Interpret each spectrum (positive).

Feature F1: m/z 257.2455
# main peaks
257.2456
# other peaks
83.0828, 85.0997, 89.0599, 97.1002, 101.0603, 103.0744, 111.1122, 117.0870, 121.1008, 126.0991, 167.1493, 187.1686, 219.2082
The ion is C16H33O2+. Observed at 10.3 min.

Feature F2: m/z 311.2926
# main peaks
83.0853 [C6H11+], 85.1010 [C6H13+], 95.0847 [C7H11+], 109.0979, 123.1121, 135.1157 [C10H15+], 149.1311 [C11H17+], 177.1605, 241.2178, 247.2396 [C18H31+ (C2H8O2 lost)], 265.2499 [C18H33O+ (C2H6O lost)], 266.2571, 270.2753, 311.2916 [C20H39O2+ (precursor)]
Ion C20H39O2+, likely [M+H]+ of C20H38O2; structure open. Likely class: Fatty Acyls. Observed at 10.3 min.

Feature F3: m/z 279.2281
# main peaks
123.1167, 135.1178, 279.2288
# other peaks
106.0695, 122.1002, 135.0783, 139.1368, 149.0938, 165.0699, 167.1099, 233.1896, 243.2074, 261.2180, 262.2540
[M+Na]+ of C16H32O2; a weak lead is Ethyl myristate, CCCCCCCCCCCCCC(=O)OCC or something close to it. Observed at 10.3 min.

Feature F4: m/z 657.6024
# main peaks
247.2376, 265.2515 [C18H33O+], 311.2918 [C20H39O2+], 312.2968, 654.4473, 655.4582, 655.5244
# other peaks
121.1004 [C9H13+], 135.1168 [C10H15+], 149.1312 [C11H17+], 266.2570, 278.2088, 279.2296 [C18H31O2+], 329.3059 [C20H41O3+]
Best ion formula, uncertain: C40H81O6+. This ion alone may not settle the call. Observed at 10.4 min.

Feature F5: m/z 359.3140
# main peaks
95.0840 [C7H11+], 97.1003 [C7H13+], 267.2665 [C18H35O+ (C3H8O3 lost)], 268.2684, 341.3031 [C21H41O3+ (H2O lost)], 342.3062
# other peaks
83.0866, 85.1001 [C6H13+], 109.1008 [C8H13+], 111.1163 [C8H15+], 249.2580 [C18H33+], 265.2452, 285.2732, 357.2710
Probably MG 18:0, C21H42O4, as [M+H]+. Observed at 10.5 min.

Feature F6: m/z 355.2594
# main peaks
81.0714, 85.1019 [C6H13+], 95.0855 [C7H11+], 109.1005 [C8H13+], 121.0996 [C9H13+], 133.0977, 137.1288, 247.2414 [C18H31+], 263.2372 [C18H31O+ (C4H5NaO lost)], 265.2480, 267.2663 [C18H35O+ (C4HNaO lost)], 339.2883, 341.3020, 355.2605 [C22H36NaO2+ (precursor)]
Tentatively the lipid FA 22:4 (C22H36O2, [M+Na]+). This ion alone may not settle the call. Observed at 10.5 min.

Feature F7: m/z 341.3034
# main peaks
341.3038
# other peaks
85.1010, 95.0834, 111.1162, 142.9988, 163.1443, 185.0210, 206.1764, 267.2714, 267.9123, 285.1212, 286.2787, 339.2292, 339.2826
Best ion formula, uncertain: C21H41O3+. Observed at 10.5 min.

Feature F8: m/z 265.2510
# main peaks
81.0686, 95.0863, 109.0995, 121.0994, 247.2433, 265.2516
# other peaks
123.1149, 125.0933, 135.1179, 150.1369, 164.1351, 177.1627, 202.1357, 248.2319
The ion is C18H33O+. Observed at 10.5 min.

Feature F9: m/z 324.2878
# main peaks
95.0859 [C7H11+], 129.0905 [C7H13O2+], 135.1160 [C10H15+], 149.1315 [C11H17+], 163.1445, 195.1721 [C13H23O+], 213.1826 [C13H25O2+], 247.2380 [C18H31+ (C2H7NO2 lost)], 265.2508 [C18H33O+ (C2H5NO lost)], 266.2560, 283.2610 [C18H35O2+ (C2H3N lost)], 284.2637, 284.2904, 299.2546
Best ion formula, uncertain: C20H38NO2+. Observed at 10.5 min.

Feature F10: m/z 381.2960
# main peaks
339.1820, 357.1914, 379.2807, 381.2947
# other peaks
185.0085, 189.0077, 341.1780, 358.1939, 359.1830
The ion is C21H42NaO4+. This ion alone may not settle the call. Observed at 10.5 min.

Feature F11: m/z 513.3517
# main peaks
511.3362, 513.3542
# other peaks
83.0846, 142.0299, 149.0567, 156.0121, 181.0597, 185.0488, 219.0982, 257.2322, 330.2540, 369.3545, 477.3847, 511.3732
Best ion formula, uncertain: C30H50NaO5+. A better scan would help confirm this. Observed at 10.6 min.

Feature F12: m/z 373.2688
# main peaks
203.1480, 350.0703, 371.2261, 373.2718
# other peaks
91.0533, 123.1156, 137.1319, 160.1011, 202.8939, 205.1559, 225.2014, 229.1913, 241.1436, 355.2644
Best ion formula, uncertain: C24H37O3+. A better scan would help confirm this. Observed at 10.7 min.

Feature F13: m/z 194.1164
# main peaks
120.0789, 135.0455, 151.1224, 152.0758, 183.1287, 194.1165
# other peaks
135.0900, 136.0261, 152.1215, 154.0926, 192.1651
Best ion formula, uncertain: C11H16NO2+. A better scan would help confirm this. Observed at 10.8 min.

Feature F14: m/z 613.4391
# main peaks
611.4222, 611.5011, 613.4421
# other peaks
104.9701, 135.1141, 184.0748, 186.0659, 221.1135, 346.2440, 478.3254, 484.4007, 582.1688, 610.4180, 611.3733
Best ion formula, uncertain: C38H61O6+. A better scan would help confirm this. Observed at 10.8 min.

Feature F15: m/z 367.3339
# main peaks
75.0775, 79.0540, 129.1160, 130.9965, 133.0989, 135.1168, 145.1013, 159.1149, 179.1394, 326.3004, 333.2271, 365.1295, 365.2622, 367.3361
Best ion formula, uncertain: C27H43+. A better scan would help confirm this. Observed at 10.8 min.

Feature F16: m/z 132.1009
# main peaks
86.0969 [C5H12N+ (CH2O2 lost)], 132.0998 [C6H14NO2+ (precursor)]
# other peaks
86.0393, 90.9752, 109.0951, 111.0187, 115.0731 [C6H11O2+ (NH3 lost)], 115.9650
[M+H]+ of C6H13NO2; a weak lead is Leucine, CC(C)CC(N)C(=O)O or something close to it. Likely class: Carboxylic acids and derivatives. Observed at 10.8 min.
Chance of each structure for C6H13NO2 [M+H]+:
  Leucine, CC(C)CC(N)C(=O)O: 0.70
  Isoleucine, CCC(C)C(N)C(=O)O: 0.05
  something else: 0.25

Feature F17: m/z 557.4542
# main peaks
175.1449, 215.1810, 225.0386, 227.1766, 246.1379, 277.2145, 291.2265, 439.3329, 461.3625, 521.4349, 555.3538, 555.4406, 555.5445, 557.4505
Best ion formula, uncertain: C36H61O4+. Observed at 10.8 min.

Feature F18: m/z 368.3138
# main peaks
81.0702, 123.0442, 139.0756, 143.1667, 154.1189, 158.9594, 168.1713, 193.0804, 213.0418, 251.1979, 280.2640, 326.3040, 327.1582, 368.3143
Best ion formula, uncertain: C22H42NO3+. A better scan would help confirm this. Observed at 10.9 min.

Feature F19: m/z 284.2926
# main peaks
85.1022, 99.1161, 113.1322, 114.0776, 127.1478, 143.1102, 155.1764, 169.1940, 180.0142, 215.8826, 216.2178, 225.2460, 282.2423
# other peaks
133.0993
Best ion formula, uncertain: C18H38NO+. Observed at 10.9 min.

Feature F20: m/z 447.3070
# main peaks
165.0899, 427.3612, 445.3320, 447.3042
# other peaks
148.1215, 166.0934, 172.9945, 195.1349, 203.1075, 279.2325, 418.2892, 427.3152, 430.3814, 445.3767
Best ion formula, uncertain: C27H43O5+. A better scan would help confirm this. Observed at 10.9 min.

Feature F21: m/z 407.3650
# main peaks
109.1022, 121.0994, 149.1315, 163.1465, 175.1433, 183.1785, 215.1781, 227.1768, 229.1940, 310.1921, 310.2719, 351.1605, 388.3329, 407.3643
Best ion formula, uncertain: C30H47+. A better scan would help confirm this. Observed at 10.9 min.

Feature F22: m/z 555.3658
# main peaks
123.1202, 173.1316 [C13H17+], 181.0840 [C10H13O3+], 182.0568, 195.0986 [C11H15O3+], 197.0788 [C10H13O4+], 219.0996 [C13H15O3+], 359.2914 [C24H39O2+], 537.3495 [C34H49O5+ (H2O lost)], 538.3618, 553.4203, 555.3652 [C34H51O6+ (precursor)]
# other peaks
113.0915, 167.1073
Best ion formula, uncertain: C34H51O6+. Observed at 11.0 min.

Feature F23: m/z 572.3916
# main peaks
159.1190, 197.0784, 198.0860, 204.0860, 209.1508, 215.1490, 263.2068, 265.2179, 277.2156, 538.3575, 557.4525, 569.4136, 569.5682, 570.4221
Best ion formula, uncertain: C34H54NO6+. A better scan would help confirm this. Observed at 11.0 min.

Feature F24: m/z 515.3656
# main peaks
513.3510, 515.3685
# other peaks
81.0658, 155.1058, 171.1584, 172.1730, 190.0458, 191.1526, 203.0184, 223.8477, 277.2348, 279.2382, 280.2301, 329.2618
Best ion formula, uncertain: C30H52NaO5+. A better scan would help confirm this. Observed at 11.0 min.

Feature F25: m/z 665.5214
# main peaks
299.2515, 506.4998, 524.5060, 525.5067, 662.4399, 662.5090, 663.4619, 665.5209 [C35H74N2O7P+ (precursor)]
# other peaks
137.1053 [C8H13N2+], 526.5166 [C33H68NO3+], 551.3309, 574.5211, 663.5096, 663.5603
Ion C35H74N2O7P+, likely [M+H]+ of C35H73N2O7P; structure open. Likely class: Organic phosphoric acids and derivatives. A better scan would help confirm this. Observed at 11.0 min.

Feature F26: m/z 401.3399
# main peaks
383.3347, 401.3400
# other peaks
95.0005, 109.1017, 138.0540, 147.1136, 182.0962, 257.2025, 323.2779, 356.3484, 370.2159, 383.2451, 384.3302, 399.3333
Best ion formula, uncertain: C27H45O2+. Observed at 11.1 min.

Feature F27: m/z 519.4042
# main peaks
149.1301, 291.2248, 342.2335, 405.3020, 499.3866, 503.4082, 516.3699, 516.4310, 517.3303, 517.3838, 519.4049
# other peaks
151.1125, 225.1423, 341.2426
Best ion formula, uncertain: C32H55O5+. Observed at 11.1 min.

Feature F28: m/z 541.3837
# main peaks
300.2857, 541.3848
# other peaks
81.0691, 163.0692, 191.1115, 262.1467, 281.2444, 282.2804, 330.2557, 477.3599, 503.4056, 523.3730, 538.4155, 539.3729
Losses from the precursor: H2O to 523.3730. No confident formula. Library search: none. Observed at 11.1 min.

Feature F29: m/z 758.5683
# main peaks
184.0710 [C5H15NO4P+], 758.5669 [C42H81NO8P+ (precursor)]
# other peaks
124.9983 [C2H6O4P+], 146.9813, 185.0736, 755.5461
Tentatively the lipid PC 34:2 (C42H80NO8P, [M+H]+). Observed at 11.1 min.

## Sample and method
Organism or sample type: Mus musculus
Acquired on: maXis
Preparation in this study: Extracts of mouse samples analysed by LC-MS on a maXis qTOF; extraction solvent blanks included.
Model: MUP-uPA
Genotype: wild type
Data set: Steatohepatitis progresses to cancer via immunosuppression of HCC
Keywords: HCC, NAFLD, NASH
